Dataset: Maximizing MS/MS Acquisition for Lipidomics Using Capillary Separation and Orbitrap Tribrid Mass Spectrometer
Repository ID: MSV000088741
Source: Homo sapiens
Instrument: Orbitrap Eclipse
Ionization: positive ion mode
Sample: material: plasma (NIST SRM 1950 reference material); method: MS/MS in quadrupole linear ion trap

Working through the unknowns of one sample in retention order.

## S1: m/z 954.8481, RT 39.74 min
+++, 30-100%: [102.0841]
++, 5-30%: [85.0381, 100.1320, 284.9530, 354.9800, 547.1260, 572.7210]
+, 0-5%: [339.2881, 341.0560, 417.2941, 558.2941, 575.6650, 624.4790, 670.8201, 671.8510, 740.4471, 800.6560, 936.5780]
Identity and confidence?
Best ion formula, uncertain: C61H112NO6+. Much of the strong signal is not assigned to this ion.

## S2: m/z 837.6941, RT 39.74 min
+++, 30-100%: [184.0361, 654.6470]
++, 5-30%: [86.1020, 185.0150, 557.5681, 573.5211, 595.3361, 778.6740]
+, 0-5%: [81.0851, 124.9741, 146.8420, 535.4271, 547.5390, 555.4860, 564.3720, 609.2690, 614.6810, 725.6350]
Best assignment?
Best ion formula, uncertain: C52H94NaO6+. Another ion of the same compound would help confirm this.
Fragment ions: 184.0361: C8H8O5+•

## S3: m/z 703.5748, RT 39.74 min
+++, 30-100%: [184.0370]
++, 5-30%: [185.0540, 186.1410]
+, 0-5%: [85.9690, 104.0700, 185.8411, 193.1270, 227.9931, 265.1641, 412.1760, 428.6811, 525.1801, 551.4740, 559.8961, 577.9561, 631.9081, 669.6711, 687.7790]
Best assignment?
Best ion formula, uncertain: C39H80N2O6P+. Likely class: Sphingolipids.
Fragment ions: 184.0370: C4H11NO5P+

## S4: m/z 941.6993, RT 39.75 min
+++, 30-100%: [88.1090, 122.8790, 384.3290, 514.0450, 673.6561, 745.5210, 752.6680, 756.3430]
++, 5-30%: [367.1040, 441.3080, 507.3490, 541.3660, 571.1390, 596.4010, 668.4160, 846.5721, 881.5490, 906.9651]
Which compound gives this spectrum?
The ion is C59H98KO6+. Another ion of the same compound would help confirm this.

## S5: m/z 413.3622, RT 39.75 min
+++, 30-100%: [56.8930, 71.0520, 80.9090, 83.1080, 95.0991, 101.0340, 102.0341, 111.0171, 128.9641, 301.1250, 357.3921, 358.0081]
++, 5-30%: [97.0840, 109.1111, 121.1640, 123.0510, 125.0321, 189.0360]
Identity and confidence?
Unknown.

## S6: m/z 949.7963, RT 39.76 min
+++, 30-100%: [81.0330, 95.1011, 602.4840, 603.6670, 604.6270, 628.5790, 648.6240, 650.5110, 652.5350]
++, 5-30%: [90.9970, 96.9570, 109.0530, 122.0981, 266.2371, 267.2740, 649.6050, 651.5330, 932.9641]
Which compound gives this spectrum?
Best ion formula, uncertain: C60H105N2O6+. Another ion of the same compound would help confirm this.

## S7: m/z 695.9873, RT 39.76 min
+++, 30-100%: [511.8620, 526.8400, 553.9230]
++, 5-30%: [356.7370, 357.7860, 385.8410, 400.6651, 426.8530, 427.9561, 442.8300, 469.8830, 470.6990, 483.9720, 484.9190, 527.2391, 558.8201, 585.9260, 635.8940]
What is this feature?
Likely inorganic or metal-containing ion.

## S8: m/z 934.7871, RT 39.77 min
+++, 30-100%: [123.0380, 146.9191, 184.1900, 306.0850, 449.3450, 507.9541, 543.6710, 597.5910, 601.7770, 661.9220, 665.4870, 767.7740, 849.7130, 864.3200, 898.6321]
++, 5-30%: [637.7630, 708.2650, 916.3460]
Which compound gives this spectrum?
Best ion formula, uncertain: C60H104NO6+. Much of the strong signal is not assigned to this ion.

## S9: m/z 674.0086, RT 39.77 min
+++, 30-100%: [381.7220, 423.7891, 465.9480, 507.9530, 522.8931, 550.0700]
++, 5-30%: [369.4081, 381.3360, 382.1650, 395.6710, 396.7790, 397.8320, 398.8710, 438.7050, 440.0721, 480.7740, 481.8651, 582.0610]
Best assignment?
Likely inorganic or metal-containing ion.

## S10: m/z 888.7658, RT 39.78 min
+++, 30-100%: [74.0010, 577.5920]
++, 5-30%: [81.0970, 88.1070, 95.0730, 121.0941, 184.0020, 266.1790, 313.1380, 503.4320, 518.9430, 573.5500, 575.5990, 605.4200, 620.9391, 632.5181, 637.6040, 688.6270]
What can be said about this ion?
Best ion formula, uncertain: C55H102NO7+. Another ion of the same compound would help confirm this.
Fragment ions: 577.5920: C39H77O2+

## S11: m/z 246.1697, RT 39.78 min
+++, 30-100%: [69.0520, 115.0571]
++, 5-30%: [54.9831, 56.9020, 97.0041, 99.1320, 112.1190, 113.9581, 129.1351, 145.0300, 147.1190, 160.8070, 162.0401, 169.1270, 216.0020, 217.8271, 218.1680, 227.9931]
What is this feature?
Best ion formula, uncertain: C12H24NO4+. Much of the strong signal is not assigned to this ion.

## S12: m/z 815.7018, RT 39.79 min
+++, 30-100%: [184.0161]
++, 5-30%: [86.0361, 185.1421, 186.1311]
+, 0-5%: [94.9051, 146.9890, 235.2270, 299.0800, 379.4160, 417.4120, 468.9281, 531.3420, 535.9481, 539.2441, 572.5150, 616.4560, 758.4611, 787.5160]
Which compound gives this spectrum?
Probably SM 42:1;O2, C47H95N2O6P, as [M+H]+. This scan alone may not settle the call.
Fragment ions: 184.0161: C7H7NO3P+

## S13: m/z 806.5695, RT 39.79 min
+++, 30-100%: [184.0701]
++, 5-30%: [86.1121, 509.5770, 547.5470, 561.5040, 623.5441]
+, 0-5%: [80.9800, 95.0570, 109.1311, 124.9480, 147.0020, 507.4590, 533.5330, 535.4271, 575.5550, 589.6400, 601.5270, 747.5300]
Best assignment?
The ion is C46H81NO8P+.

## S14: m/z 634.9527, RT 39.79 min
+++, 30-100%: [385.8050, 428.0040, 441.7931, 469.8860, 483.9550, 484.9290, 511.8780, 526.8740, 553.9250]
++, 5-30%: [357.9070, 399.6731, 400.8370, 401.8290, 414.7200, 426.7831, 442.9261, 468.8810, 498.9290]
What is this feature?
Likely inorganic or metal-containing ion.

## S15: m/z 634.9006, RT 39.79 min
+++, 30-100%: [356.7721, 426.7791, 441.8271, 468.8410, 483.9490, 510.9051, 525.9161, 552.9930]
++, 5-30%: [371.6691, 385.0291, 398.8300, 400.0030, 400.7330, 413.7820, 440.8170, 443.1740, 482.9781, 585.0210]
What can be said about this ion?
Likely inorganic or metal-containing ion.

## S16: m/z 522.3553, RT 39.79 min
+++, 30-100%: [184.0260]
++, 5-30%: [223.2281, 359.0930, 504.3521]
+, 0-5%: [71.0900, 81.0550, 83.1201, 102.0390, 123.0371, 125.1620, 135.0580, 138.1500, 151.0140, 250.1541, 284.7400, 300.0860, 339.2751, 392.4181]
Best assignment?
Best ion formula, uncertain: C26H53NO7P+. This scan alone may not settle the call. Much of the strong signal is not assigned to this ion.

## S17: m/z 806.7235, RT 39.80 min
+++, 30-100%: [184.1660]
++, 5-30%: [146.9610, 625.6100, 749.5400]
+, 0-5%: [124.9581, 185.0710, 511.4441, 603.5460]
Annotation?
Best ion formula, uncertain: C50H96NO6+. Much of the strong signal is not assigned to this ion.

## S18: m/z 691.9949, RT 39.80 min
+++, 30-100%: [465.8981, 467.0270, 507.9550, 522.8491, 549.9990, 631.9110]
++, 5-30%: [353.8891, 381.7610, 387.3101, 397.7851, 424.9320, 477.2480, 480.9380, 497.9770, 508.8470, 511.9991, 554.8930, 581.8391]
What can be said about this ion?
Likely inorganic or metal-containing ion.

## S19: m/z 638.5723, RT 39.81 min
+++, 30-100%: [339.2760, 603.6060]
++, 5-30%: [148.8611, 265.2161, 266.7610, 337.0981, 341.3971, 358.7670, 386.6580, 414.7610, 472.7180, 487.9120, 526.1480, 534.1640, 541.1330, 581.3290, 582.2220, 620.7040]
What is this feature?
Best ion formula, uncertain: C39H76NO5+. Much of the strong signal is not assigned to this ion.

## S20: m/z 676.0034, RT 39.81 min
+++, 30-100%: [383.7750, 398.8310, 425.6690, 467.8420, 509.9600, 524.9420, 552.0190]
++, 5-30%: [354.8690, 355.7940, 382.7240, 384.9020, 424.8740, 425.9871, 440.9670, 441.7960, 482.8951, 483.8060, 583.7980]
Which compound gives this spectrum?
Likely inorganic or metal-containing ion.

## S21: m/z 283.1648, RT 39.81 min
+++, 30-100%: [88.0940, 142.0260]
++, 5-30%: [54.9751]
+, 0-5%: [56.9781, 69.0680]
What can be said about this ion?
Best ion formula, uncertain: C14H23N2O4+. This scan alone may not settle the call.
Chance of each structure for C7H11NO2 [2M+H]+: 1-morpholin-4-ylprop-2-en-1-one, C=CC(=O)N1CCOCC1, p=24% | not listed, p=76%
Fragment ions: 142.0260: C6H6O4+•

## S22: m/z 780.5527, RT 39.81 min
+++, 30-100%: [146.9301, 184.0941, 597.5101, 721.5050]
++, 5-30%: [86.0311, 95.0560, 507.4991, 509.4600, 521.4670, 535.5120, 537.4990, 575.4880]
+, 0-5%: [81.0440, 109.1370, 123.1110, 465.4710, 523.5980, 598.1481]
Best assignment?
Probably PC 34:2, C42H80NO8P, as [M+Na]+. Another ion of the same compound would help confirm this.
Fragment ions: 537.4990: C36H66NaO+ | 184.0941: C7H15NNaO3+

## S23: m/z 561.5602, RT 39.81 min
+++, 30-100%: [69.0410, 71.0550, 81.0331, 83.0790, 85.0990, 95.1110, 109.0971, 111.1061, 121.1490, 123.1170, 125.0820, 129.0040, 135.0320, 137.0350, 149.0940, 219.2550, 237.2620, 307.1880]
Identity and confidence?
No confident match or formula.

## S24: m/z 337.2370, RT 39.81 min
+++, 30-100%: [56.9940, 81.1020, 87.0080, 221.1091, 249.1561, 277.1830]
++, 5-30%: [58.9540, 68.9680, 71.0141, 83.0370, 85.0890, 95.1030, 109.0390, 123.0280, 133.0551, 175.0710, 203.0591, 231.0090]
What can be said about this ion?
Best ion formula, uncertain: C20H33O4+. Much of the strong signal is not assigned to this ion.

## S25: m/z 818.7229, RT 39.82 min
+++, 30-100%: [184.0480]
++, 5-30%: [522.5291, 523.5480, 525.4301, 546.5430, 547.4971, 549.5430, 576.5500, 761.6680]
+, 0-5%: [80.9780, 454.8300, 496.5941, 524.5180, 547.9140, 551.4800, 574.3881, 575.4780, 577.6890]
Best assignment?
Best ion formula, uncertain: C51H96NO6+. This scan alone may not settle the call. Much of the strong signal is not assigned to this ion.
